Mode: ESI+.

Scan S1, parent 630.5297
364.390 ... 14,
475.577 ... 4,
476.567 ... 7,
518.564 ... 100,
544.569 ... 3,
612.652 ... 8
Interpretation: Likely inorganic or metal-containing ion. This scan alone may not settle the call. RT 38.6 min.

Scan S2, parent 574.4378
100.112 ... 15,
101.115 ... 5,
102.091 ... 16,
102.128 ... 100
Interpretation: Fragments with one fitting formula: 102.128 C6H16N+, 100.112 C6H14N+. Tentative formulas, best first: C35H61NO3P+ 0.14. RT 38.8 min.

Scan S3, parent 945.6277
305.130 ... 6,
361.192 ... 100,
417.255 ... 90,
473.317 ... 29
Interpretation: Ion formula probably C58H91O6P2+. Class: Benzene and substituted derivatives. RT 38.9 min.
Structure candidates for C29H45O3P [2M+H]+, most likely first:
bis(2,4-ditert-butylphenyl) methyl phosphite, COP(Oc1ccc(C(C)(C)C)cc1C(C)(C)C)Oc1ccc(C(C)(C)C)cc1C(C)(C)C: 29%
CC(C)(C)c1ccc(OP(C)(=O)Oc2ccc(C(C)(C)C)cc2C(C)(C)C)c(C(C)(C)C)c1: 11%
none of these: 60%

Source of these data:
Species: Homo sapiens
Mass spectrometer: LTQ Orbitrap Velos
Material: primary human airway epithelial cells
Time: 48 h
Method: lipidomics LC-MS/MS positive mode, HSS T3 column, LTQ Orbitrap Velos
Treatment: mock infection
Title: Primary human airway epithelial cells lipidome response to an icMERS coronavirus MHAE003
